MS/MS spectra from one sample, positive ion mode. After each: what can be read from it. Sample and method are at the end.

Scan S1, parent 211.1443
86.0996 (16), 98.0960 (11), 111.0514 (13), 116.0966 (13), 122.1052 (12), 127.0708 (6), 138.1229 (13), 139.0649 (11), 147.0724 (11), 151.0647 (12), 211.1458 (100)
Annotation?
Ion formula C11H19N2O2+; adduct and structure open. This scan alone may not settle the call. Eluted at 9.3 min.

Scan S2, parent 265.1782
83.0611 (4), 107.0611 (8, C6H7N2+), 124.0703 (4), 124.0877 (18), 148.0890 (30), 151.1514 (3), 157.1368 (6), 165.0820 (3), 165.1116 (51, C8H13N4+), 166.0969 (6, C8H12N3O+), 166.1155 (4), 167.0948 (3), 169.1376 (4), 204.1208 (4), 206.1404 (94, C10H16N5+), 207.0701 (4), 207.1243 (100, C10H15N4O+), 207.2336 (4), 208.1208 (14, C9H14N5O+), 245.8957 (3), 253.9157 (4), 265.1758 (17, C12H21N6O+ (precursor))
Best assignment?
Best ion formula, uncertain: C12H21N6O+. Another ion of the same compound would help confirm this. Estimated probability 0.58. Eluted at 10.0 min.

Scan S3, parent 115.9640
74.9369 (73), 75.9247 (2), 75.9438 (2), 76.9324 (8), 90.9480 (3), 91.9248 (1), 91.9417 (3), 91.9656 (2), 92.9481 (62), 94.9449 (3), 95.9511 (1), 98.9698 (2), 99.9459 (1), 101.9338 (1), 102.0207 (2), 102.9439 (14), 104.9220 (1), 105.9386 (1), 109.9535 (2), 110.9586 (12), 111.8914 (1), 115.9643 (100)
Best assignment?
Reads as inorganic or metal-containing ion. Estimated probability 0.80. Eluted at 10.0 min.

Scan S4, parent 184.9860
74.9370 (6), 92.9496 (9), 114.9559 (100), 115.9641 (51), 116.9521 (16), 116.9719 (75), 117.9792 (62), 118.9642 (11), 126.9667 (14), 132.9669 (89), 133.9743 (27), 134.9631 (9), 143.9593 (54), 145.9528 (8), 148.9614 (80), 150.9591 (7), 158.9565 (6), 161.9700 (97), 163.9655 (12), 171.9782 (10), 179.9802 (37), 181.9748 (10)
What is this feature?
Reads as inorganic or metal-containing ion. Estimated probability 0.80. Eluted at 10.0 min.

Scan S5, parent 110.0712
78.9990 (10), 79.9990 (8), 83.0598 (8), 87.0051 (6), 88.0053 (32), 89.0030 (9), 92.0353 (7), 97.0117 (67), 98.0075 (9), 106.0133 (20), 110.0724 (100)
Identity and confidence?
Likely formula C5H7N3 ([M+H]+, ion C5H8N3+). Some main peaks are unassigned, so the spectrum may be mixed. Eluted at 10.0 min.

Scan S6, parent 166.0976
83.0576 (10), 84.0379 (11), 84.0978 (3), 95.0608 (5, C5H7N2+), 103.0551 (6), 107.0617 (9, C6H7N2+), 109.0743 (9, C6H9N2+), 120.0825 (14), 123.1027 (7), 124.0587 (6), 124.0862 (71, C6H10N3+), 125.0962 (8), 126.0790 (5), 135.0901 (4), 136.1004 (7), 166.0975 (100, C8H12N3O+ (precursor))
What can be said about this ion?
Likely formula C8H11N3O ([M+H]+, ion C8H12N3O+). This scan alone may not settle the call. Estimated probability 0.79. Eluted at 9.7 min.

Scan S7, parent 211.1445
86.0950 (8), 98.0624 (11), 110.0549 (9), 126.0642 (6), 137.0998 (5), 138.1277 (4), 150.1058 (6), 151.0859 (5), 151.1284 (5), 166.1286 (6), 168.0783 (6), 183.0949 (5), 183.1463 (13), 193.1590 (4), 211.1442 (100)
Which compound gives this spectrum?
Ion formula C11H19N2O2+; adduct and structure open. This scan alone may not settle the call. Eluted at 8.9 min.

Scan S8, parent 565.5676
90.9787 (2), 171.0373 (2), 210.9819 (3), 223.1989 (2), 281.2954 (21, C18H37N2+), 282.2807 (100, C18H36NO+), 283.2817 (16), 284.2888 (5), 299.3069 (34, C18H39N2O+), 300.3159 (6), 309.3288 (21, C20H41N2+), 310.2478 (2), 310.3126 (87, C20H40NO+), 311.3156 (14), 327.3375 (29, C20H43N2O+), 328.3404 (15), 329.3419 (2), 396.2668 (2), 493.1276 (2), 526.4388 (2), 527.2183 (3), 565.5703 (41, C36H73N2O2+ (precursor))
What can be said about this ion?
Likely N-[2-(hexadecanoylamino)ethyl]octadecanamide, CCCCCCCCCCCCCCCCCC(=O)NCCNC(=O)CCCCCCCCCCCCCCC or a close isomer (C36H72N2O2, [M+H]+). Estimated probability 0.72. Eluted at 9.5 min.
Ranked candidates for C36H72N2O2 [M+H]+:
  N-[2-(hexadecanoylamino)ethyl]octadecanamide, CCCCCCCCCCCCCCCCCC(=O)NCCNC(=O)CCCCCCCCCCCCCCC, p=0.72
  something else, p=0.28

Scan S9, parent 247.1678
80.9467 (13), 107.0646 (18), 117.9623 (11), 124.0870 (100, C6H10N3+), 125.0720 (13), 148.0872 (32, C8H10N3+), 163.9620 (5), 165.1170 (9), 175.1134 (11), 182.9703 (8), 189.1132 (9, C10H13N4+), 215.1315 (8), 223.0004 (6), 245.1329 (16)
What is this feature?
Best ion formula, uncertain: C12H19N6+. This scan alone may not settle the call. Estimated probability 0.90. Eluted at 9.3 min.

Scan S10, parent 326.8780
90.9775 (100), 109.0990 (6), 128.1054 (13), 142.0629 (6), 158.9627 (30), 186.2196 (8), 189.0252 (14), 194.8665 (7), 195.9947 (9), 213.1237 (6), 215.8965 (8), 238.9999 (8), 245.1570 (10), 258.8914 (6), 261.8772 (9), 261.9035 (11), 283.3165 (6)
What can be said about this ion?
Probably not a sample metabolite as such: salt cluster ion, C2H6O6Cl2Na4K+. This scan alone may not settle the call. Estimated probability 0.92. Eluted at 9.9 min.

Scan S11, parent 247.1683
80.9480 (16), 90.9746 (4), 107.0584 (7, C6H7N2+), 124.0857 (100, C6H10N3+), 125.0866 (7), 148.0912 (6), 165.0886 (4, C6H9N6+), 173.0990 (6), 182.1005 (7), 190.0836 (7), 201.8641 (6), 206.1315 (5), 220.0849 (7), 228.1006 (4)
Identity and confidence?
Best ion formula, uncertain: C12H19N6+. This scan alone may not settle the call. Estimated probability 0.90. Eluted at 9.9 min.

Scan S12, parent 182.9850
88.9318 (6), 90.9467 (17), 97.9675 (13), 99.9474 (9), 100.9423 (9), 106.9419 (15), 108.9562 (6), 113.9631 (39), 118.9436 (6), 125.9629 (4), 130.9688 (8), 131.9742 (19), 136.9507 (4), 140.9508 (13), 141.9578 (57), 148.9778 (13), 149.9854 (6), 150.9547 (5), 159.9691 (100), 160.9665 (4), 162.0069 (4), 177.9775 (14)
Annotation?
Reads as inorganic or metal-containing ion. Estimated probability 0.80. Eluted at 10.1 min.

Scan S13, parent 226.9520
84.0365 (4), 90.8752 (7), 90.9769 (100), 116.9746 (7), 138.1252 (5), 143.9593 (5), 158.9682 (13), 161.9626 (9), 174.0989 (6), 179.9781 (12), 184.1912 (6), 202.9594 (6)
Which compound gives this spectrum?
Reads as inorganic or metal-containing ion. Estimated probability 0.80. Eluted at 9.9 min.

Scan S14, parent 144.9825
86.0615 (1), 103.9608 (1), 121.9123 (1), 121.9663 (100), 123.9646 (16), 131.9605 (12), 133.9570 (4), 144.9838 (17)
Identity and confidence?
Best ion formula, uncertain: C5H2N2NaS+. This scan alone may not settle the call. Some main peaks are unassigned, so the spectrum may be mixed. Eluted at 10.0 min.

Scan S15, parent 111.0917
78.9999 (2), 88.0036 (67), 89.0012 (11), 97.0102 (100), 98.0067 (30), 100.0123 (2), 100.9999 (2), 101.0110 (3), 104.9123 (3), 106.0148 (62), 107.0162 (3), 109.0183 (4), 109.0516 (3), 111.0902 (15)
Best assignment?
Best ion formula, uncertain: C6H11N2+. This scan alone may not settle the call. Some main peaks are unassigned, so the spectrum may be mixed. Eluted at 10.0 min.

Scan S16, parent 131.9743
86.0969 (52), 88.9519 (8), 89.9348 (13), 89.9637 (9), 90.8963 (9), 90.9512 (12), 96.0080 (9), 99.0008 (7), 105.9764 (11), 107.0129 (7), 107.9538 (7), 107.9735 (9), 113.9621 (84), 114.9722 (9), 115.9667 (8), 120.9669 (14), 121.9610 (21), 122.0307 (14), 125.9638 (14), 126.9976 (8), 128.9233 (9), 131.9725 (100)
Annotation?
Reads as inorganic or metal-containing ion. This scan alone may not settle the call. Estimated probability 0.78. Eluted at 10.1 min.

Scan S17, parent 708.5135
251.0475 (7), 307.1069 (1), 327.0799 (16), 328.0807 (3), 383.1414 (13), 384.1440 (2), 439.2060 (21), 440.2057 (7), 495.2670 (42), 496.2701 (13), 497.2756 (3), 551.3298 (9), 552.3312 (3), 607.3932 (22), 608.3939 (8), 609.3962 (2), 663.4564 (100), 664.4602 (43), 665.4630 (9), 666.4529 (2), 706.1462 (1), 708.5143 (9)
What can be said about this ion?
Precursor loses C2H7N to 663.4564. Formula candidates: C37H75NO9P+ (score 0.13, explains 98%). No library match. Eluted at 9.8 min.

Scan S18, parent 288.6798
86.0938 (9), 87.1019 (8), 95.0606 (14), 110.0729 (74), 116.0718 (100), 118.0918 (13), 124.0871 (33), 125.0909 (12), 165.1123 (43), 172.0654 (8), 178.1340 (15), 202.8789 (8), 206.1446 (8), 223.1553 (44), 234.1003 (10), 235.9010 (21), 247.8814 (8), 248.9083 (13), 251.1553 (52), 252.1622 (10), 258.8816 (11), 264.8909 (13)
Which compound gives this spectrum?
Formula: undetermined. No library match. Eluted at 10.0 min.

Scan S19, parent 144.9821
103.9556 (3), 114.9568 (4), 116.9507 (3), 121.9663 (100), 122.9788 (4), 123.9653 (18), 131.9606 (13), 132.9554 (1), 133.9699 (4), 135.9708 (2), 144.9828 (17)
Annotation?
Reads as inorganic or metal-containing ion. Estimated probability 0.80. Eluted at 9.4 min.

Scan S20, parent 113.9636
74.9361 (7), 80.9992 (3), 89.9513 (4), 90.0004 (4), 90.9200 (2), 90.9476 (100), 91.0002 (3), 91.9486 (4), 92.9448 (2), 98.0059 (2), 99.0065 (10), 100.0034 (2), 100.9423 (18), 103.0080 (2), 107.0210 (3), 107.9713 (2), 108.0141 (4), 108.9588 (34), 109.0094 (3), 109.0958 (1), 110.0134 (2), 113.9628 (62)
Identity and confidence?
Reads as inorganic or metal-containing ion. Estimated probability 0.80. Eluted at 10.0 min.

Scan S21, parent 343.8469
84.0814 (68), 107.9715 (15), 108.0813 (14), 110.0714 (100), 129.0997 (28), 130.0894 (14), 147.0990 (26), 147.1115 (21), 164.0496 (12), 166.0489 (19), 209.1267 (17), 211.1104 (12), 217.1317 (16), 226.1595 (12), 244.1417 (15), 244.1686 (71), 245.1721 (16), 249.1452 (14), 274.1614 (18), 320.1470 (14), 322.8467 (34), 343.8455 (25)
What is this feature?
Fragments with one fitting formula: 108.0813 C7H10N+, 84.0814 C5H10N+. Formula: undetermined. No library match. Eluted at 9.6 min.

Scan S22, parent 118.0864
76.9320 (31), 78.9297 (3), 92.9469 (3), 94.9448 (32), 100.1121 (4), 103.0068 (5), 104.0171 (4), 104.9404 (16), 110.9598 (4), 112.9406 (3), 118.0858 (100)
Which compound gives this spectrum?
Ion formula C5H12NO2+; adduct and structure open. This scan alone may not settle the call. Eluted at 10.0 min.

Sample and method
Study organism: Escherichia coli
Instrument: maXis 4G
Study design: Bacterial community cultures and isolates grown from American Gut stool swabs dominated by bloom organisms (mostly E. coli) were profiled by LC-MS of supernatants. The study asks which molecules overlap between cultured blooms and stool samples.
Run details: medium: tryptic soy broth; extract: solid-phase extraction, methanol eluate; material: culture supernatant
Project: AMG Bloom Attack
